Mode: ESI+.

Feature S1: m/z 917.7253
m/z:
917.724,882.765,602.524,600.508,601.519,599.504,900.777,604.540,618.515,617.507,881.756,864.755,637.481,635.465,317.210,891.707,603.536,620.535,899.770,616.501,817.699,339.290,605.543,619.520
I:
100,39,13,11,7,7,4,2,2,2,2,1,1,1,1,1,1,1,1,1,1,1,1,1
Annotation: Ion formula probably C57H98NaO7+. This ion alone may not settle the call. Eluted at 552 s.

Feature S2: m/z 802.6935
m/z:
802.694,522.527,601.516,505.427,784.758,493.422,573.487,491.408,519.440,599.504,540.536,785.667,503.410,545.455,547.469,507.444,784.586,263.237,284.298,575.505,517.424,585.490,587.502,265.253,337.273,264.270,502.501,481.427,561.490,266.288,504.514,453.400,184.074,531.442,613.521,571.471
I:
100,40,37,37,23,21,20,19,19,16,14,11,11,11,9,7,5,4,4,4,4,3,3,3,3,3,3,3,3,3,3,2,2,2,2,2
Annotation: Ion formula probably C50H92NO6+. (p = 0.88). Eluted at 574 s.
Peak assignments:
263.237 C18H31O+
264.270 C18H34N+
265.253 C18H33O+
337.273 C21H37O3+
481.427 C30H57O4+
502.501 C34H64NO+
503.410 C32H55O4+
504.514 C34H66NO+
505.427 C32H57O4+
507.444 C32H59O4+
517.424 C33H57O4+
519.440 C33H59O4+
522.527 C34H68NO2+
531.442 C34H59O4+
540.536 C34H70NO3+
545.455 C35H61O4+
561.490 C36H65O4+
571.471 C37H63O4+
573.487 C37H65O4+
575.505 C37H67O4+
585.490 C38H65O4+
587.502 C38H67O4+
599.504 C39H67O4+
613.521 C40H69O4+ (loss of C10H23NO2)
785.667 C50H89O6+ (loss of NH3)
802.694 C50H92NO6+ precursor

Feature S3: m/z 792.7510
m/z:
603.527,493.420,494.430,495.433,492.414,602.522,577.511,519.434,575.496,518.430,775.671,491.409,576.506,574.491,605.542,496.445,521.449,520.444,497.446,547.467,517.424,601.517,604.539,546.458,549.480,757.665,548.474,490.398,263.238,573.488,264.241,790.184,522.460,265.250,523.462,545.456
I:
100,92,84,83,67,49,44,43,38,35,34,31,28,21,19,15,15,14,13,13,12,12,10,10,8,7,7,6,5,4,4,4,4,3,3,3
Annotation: Ion formula probably C51H99O5+. The selected precursor is its M+1 isotope peak. Eluted at 578 s.

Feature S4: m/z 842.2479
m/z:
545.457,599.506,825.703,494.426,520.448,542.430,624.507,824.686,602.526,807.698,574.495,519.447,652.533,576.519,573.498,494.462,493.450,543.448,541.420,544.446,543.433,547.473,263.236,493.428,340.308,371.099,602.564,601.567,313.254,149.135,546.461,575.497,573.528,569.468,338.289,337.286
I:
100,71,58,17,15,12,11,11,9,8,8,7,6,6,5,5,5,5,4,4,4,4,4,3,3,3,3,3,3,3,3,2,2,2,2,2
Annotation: Likely siloxane background ion. A better scan would help confirm this. (p = 0.93). Eluted at 579 s.

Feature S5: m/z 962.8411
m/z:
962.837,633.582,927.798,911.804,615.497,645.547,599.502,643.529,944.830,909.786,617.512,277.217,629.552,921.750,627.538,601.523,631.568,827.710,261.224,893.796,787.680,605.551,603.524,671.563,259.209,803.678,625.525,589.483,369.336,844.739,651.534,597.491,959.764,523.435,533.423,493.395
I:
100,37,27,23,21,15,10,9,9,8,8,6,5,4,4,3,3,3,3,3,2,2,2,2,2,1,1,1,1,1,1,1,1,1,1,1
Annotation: Ion formula C59H112NO8+; adduct and structure open. Eluted at 585 s.

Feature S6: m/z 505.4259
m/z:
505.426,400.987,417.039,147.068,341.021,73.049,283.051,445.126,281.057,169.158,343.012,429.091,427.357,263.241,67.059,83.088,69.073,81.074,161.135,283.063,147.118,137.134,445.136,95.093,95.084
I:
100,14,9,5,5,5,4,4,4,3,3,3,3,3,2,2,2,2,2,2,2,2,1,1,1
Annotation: Low-mass fragments fit 147.118 C11H15+, 137.134 C10H17+. No confident formula. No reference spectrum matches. Eluted at 585 s.

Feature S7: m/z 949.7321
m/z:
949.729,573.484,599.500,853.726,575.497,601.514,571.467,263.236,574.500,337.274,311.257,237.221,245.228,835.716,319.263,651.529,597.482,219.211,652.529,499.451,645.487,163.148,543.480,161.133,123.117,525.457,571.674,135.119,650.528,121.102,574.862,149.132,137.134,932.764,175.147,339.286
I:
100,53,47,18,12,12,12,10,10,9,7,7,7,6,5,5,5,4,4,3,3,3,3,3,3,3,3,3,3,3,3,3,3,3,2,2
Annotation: Ion formula probably C61H98NaO6+. Eluted at 597 s.
Peak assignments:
121.102 C9H13+
123.117 C9H15+
161.133 C12H17+
163.148 C12H19+
219.211 C16H27+
237.221 C16H29O+
245.228 C18H29+
263.236 C16H32NaO+
543.480 C36H63O3+
573.484 C35H66NaO4+
574.500 C37H66O4+•
599.500 C37H68NaO4+
949.729 C61H98NaO6+ precursor

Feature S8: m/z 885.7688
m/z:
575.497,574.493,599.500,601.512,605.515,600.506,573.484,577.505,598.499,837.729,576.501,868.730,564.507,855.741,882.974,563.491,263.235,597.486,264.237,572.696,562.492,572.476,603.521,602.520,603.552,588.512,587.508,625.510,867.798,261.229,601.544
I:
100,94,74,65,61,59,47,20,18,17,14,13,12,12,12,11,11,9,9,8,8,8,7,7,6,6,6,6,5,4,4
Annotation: Ion formula probably C55H101N2O6+. This ion alone may not settle the call. (p = 0.58). Eluted at 599 s.
Peak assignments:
263.235 C13H31N2O3+
563.491 C35H65NO4+•
573.484 C32H65N2O6+
577.505 C36H67NO4+•
587.508 C38H67O4+
597.486 C34H65N2O6+
598.499 C39H66O4+•
599.500 C34H67N2O6+
601.512 C38H67NO4+•
601.544 C36H73O6+
602.520 C38H68NO4+
605.515 C38H69O5+

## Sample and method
Organism or sample type: Rattus norvegicus
Sample metadata: method: QTOF positive mode; material: mammary gland fat pad
Dataset: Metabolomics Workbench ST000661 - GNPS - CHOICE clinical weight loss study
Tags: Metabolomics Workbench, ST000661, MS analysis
